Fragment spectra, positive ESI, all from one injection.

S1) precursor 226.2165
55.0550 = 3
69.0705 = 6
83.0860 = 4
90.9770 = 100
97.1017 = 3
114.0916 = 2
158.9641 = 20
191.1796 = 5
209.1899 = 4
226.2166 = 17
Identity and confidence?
Composition C14H28NO+; not identified further. Much of the strong signal is not assigned to this ion. The spectrum may be mixed. RT = 492 s Collision energy 40.

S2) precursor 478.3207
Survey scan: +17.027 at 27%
86.0970 = 12 = C5H12N+
125.0000 = 3
163.0155 = 5
215.1724 = 4
285.1388 = 3 = C20H17N2+
329.2012 = 3 = C23H25N2+
343.2217 = 5
405.2191 = 3
434.2590 = 18 = C30H32N3+
478.3241 = 100 = C33H40N3+ precursor
Which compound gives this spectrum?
[M+H]+ of C33H39N3; best candidate, uncertain: CCN=C1C=CC(=C(c2ccc(N(CC)CC)cc2)c2ccc(N(CC)CC)cc2)c2ccccc21. Confidence 0.69. RT = 495 s Collision energy 40.
Possible structures for C33H39N3 [M+H]+ (probability): CCN=C1C=CC(=C(c2ccc(N(CC)CC)cc2)c2ccc(N(CC)CC)cc2)c2ccccc21: 0.69 | something else: 0.31

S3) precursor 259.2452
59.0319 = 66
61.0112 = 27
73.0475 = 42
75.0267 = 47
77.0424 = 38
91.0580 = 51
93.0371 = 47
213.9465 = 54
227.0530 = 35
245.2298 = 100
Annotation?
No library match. Formula: undetermined. The spectrum may be mixed. RT = 490 s Collision energy 40.

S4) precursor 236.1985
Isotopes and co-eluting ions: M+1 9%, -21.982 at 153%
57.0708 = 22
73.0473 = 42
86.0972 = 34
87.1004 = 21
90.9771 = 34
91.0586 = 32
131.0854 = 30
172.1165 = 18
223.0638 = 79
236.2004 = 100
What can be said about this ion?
Composition C13H27NNaO+; not identified further. Another ion of the same compound would help confirm this. RT = 496 s Collision energy 40.

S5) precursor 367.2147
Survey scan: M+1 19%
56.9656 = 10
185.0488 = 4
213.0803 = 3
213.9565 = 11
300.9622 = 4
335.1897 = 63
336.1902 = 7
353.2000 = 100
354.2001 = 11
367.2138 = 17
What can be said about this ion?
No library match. Ranked ion formulas (unconfirmed): C17H35O6S+ 0.23; C20H32ClN2O2+ 0.12. Neutral losses: CH4O to 335.1897. RT = 491 s Collision energy 40.

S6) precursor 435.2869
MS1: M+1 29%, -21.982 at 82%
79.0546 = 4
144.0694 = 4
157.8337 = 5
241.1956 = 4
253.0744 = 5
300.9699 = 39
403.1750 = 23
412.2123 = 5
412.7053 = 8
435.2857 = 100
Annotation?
Ion formula probably C27H40NaO3+. Another ion of the same compound would help confirm this. RT = 492 s Collision energy 40.

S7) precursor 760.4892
60.0815 = 3
86.0969 = 20 = C5H12N+
98.9846 = 2
125.0000 = 16
184.0733 = 100
Best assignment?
Ion formula probably C41H72NNaO8P+. Likely class: Glycerophospholipids. A better scan would help confirm this. Confidence 0.85. The spectrum may be mixed. RT = 495 s Collision energy 40.

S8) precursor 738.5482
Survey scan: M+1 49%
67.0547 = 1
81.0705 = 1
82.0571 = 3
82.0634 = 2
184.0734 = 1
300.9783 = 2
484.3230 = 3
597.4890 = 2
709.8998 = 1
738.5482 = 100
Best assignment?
Ion formula probably C40H77NNaO9+. RT = 491 s Collision energy 40.

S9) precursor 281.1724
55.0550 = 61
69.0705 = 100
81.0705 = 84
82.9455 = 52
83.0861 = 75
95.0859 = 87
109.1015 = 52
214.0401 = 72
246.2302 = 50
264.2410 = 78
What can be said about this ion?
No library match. Formula: undetermined. Fragments with one fitting formula: 109.1015 C8H13+, 95.0859 C7H11+, 83.0861 C6H11+, 81.0705 C6H9+, 69.0705 C5H9+, 55.0550 C4H7+. The spectrum may be mixed. RT = 494 s Collision energy 40.

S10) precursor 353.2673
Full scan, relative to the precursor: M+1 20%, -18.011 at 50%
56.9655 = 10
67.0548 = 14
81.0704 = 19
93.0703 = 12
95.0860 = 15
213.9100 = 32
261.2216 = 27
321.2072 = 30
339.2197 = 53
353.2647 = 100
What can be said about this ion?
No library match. Formula: undetermined. Fragments with one fitting formula: 95.0860 C7H11+, 93.0703 C7H9+, 81.0704 C6H9+, 67.0548 C5H7+. RT = 496 s Collision energy 40.

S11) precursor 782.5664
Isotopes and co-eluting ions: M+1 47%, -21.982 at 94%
57.0706 = 16 = C4H9+
69.0706 = 13 = C5H9+
81.0705 = 13 = C6H9+
86.0970 = 63 = C5H12N+
95.0861 = 15 = C7H11+
146.9818 = 100 = C2H5NaO4P+
184.0735 = 12
599.5004 = 43
723.4930 = 49
782.5721 = 60 = C42H82NNaO8P+ precursor
What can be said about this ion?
Ion formula probably C42H82NNaO8P+. Likely class: Glycerophospholipids. Confidence 0.64. RT = 496 s Collision energy 40.

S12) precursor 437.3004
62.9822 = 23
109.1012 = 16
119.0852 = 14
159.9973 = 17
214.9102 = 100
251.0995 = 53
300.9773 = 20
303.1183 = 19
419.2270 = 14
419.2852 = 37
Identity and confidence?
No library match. Formula: undetermined. Fragments with one fitting formula: 109.1012 C8H13+. The spectrum may be mixed. RT = 494 s Collision energy 40.

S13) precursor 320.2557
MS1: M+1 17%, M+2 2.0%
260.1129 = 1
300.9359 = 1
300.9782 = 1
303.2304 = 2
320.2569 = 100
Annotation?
Composition C18H35NNaO2+; not identified further. Another ion of the same compound would help confirm this. RT = 496 s Collision energy 40.

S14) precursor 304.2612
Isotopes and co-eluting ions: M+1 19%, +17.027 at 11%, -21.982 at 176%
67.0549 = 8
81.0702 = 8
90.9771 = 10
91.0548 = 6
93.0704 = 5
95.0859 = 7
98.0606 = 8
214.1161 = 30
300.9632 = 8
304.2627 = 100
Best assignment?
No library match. Formula: undetermined. Fragments with one fitting formula: 98.0606 C5H8NO+, 95.0859 C7H11+, 93.0704 C7H9+, 91.0548 C7H7+, 81.0702 C6H9+, 67.0549 C5H7+. RT = 491 s Collision energy 40.

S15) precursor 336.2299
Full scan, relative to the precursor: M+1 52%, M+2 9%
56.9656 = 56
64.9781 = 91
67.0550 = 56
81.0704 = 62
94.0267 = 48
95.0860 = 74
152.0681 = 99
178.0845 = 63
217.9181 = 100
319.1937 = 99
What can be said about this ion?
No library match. Formula: undetermined. Fragments with one fitting formula: 95.0860 C7H11+, 81.0704 C6H9+, 67.0550 C5H7+. RT = 492 s Collision energy 40.

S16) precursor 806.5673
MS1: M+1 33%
67.0549 = 19 = C5H7+
69.0705 = 15 = C5H9+
81.0704 = 23 = C6H9+
86.0969 = 57 = C5H12N+
95.0860 = 18 = C7H11+
146.9818 = 100 = C2H5NaO4P+
300.9572 = 23
623.5039 = 57
747.4913 = 55
806.5668 = 60 = C44H82NNaO8P+ precursor
What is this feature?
Ion C44H82NNaO8P+, likely [M+Na]+ of C44H82NO8P; structure open. Likely class: Glycerophospholipids. Confidence 0.80. RT = 496 s Collision energy 40.

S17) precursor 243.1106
81.0703 = 4 = C6H9+
106.9509 = 6
107.9672 = 4
131.0857 = 6 = C10H11+
145.1013 = 6 = C11H13+
159.1173 = 5 = C12H15+
161.1331 = 4
187.1491 = 4
229.0751 = 11
243.1114 = 100 = C12H16N2NaO2+ precursor
What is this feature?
Composition C12H16N2NaO2+; not identified further. Another ion of the same compound would help confirm this. Confidence 0.98. The spectrum may be mixed. RT = 494 s Collision energy 40.

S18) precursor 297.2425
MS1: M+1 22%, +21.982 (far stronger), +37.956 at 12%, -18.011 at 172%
71.0863 = 40 = C5H11+
73.0476 = 28
81.0705 = 38 = C6H9+
95.0860 = 44 = C7H11+
99.0811 = 28 = C6H11O+
266.9994 = 44
279.2321 = 54 = C18H31O2+
280.2635 = 31
283.0302 = 100
285.0453 = 32
Best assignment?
Composition C18H33O3+; not identified further. Confidence 1.00. RT = 497 s Collision energy 40.

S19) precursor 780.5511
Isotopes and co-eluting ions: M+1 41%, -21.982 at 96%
67.0549 = 18 = C5H7+
81.0705 = 22 = C6H9+
86.0970 = 69 = C5H12N+
95.0861 = 18 = C7H11+
146.9818 = 100 = C2H5NaO4P+
184.0737 = 43
215.8143 = 16
597.4846 = 49
721.4777 = 47 = C39H71NaO8P+
780.5541 = 54 = C42H80NNaO8P+ precursor
Which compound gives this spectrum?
Ion C42H80NNaO8P+, likely [M+Na]+ of C42H80NO8P; structure open. Likely class: Glycerophospholipids. Confidence 0.89. RT = 491 s Collision energy 40.

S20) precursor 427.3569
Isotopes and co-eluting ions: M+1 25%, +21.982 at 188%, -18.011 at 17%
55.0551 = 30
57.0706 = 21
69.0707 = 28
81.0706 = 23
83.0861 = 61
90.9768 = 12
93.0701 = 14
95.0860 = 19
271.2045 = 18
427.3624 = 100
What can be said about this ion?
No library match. Formula: undetermined. Fragments with one fitting formula: 95.0860 C7H11+, 93.0701 C7H9+, 83.0861 C6H11+, 81.0706 C6H9+, 69.0707 C5H9+, 57.0706 C4H9+. RT = 492 s Collision energy 40.

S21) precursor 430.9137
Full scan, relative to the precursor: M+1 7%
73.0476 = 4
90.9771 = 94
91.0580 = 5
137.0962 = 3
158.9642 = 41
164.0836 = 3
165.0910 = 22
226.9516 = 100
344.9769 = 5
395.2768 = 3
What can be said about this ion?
Likely inorganic or metal-containing ion. Confidence 0.80. RT = 491 s Collision energy 40.

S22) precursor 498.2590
67.0550 = 29 = C5H7+
90.9772 = 86
120.9664 = 85
158.9642 = 39
164.0084 = 84 = C2H8NNaO4P+
213.8034 = 56
226.9518 = 100
335.2578 = 39 = C19H36NaO3+
455.2172 = 97 = C21H37NaO7P+
498.2599 = 84 = C23H42NNaO7P+ precursor
What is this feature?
Composition C23H42NNaO7P+; not identified further. Likely class: Glycerophospholipids. Confidence 0.99. The spectrum may be mixed. RT = 495 s Collision energy 40.

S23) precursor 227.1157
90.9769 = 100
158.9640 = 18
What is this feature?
Composition C12H16N2NaO+; not identified further. Another ion of the same compound would help confirm this. Much of the strong signal is not assigned to this ion. The spectrum may be mixed. RT = 492 s Collision energy 40.

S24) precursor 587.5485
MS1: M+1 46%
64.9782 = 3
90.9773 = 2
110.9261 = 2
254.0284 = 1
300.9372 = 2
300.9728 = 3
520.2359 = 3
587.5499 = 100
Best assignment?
Likely inorganic or metal-containing ion. Confidence 0.65. RT = 494 s Collision energy 40.

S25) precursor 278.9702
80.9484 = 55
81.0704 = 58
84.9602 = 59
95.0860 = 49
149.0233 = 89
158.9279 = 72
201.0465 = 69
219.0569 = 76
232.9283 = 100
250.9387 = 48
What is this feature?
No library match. Formula: undetermined. Neutral losses: C2H4 to 250.9387, C2H6O to 232.9283. The spectrum may be mixed. RT = 495 s Collision energy 40.

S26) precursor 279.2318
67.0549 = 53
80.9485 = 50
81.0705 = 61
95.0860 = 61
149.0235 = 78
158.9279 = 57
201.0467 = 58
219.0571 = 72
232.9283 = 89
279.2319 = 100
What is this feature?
Composition C18H31O2+; not identified further. The spectrum may be mixed. RT = 496 s Collision energy 40.

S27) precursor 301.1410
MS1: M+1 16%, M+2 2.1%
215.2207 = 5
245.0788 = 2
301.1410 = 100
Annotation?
Composition C16H22NaO4+; not identified further. A better scan would help confirm this. RT = 494 s Collision energy 40.

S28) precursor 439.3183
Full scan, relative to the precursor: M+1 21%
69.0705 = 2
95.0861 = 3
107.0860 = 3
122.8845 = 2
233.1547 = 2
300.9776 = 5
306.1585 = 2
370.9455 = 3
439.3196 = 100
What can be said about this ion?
Ion formula probably C27H44NaO3+. A better scan would help confirm this. RT = 492 s Collision energy 40.

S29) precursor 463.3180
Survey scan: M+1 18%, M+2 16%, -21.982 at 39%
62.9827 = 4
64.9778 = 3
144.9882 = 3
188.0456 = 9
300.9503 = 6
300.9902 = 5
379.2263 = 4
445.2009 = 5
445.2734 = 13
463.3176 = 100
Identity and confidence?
Likely siloxane background ion. A better scan would help confirm this. Confidence 0.93. RT = 494 s Collision energy 40.

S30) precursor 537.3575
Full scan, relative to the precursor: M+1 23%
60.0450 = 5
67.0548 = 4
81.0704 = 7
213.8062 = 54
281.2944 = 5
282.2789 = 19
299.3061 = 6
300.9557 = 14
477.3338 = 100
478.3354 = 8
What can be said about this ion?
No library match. Formula: undetermined. Fragments with one fitting formula: 81.0704 C6H9+, 60.0450 C2H6NO+. RT = 495 s Collision energy 40.

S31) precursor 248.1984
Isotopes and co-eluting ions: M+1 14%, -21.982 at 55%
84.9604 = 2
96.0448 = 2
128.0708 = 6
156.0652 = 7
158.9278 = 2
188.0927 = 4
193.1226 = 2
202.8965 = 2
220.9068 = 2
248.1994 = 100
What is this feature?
Composition C14H27NNaO+; not identified further. Another ion of the same compound would help confirm this. RT = 492 s Collision energy 40.

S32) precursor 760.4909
60.0815 = 4
86.0969 = 19 = C5H12N+
98.9845 = 2
124.9999 = 16
184.0732 = 100
Best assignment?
Ion formula probably C41H72NNaO8P+. Likely class: Glycerophospholipids. A better scan would help confirm this. Confidence 0.84. The spectrum may be mixed. RT = 493 s Collision energy 40.

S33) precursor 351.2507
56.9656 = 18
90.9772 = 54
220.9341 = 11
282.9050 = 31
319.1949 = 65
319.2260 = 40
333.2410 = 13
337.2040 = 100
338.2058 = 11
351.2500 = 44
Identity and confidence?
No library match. Formula: undetermined. Neutral losses: CH4O to 319.2260. The spectrum may be mixed. RT = 490 s Collision energy 40.

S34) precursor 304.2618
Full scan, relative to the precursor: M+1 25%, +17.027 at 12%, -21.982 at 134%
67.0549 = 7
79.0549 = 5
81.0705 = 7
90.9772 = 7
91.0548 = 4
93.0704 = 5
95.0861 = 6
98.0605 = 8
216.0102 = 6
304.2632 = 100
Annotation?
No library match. Formula: undetermined. Fragments with one fitting formula: 98.0605 C5H8NO+, 95.0861 C7H11+, 93.0704 C7H9+, 91.0548 C7H7+, 81.0705 C6H9+, 79.0549 C6H7+, 67.0549 C5H7+. RT = 497 s Collision energy 40.

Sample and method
Organism: Triticum aestivum
MS platform: Thermo Q Exactive HF-X Orbitrap
Extract: 80% methanol
Material: grain
Method: positive polarity, C18
Strain: Zhoumai 22
Run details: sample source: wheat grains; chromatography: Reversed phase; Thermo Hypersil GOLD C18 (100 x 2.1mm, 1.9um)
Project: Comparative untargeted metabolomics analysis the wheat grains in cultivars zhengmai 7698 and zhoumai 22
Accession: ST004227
